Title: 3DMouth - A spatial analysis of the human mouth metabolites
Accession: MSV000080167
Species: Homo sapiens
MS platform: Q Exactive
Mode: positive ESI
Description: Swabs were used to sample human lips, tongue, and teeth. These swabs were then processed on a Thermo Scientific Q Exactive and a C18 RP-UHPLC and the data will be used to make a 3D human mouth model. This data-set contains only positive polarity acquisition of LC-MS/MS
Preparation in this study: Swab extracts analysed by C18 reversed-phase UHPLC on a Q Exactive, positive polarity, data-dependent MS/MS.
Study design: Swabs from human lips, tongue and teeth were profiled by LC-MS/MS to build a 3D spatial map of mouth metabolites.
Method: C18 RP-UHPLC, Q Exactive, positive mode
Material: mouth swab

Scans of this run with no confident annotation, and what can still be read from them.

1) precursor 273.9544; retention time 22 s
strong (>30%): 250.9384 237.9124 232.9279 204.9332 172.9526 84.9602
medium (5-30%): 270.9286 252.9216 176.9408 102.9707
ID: Likely inorganic or metal-containing ion. Estimated probability 0.80.

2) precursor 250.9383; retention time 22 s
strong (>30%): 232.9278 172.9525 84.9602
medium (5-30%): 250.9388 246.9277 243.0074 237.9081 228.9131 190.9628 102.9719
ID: Likely inorganic or metal-containing ion. Estimated probability 0.80.

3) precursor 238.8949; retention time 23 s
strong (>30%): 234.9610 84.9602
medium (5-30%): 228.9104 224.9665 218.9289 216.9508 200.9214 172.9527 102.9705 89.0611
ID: Likely inorganic or metal-containing ion. Estimated probability 0.80.
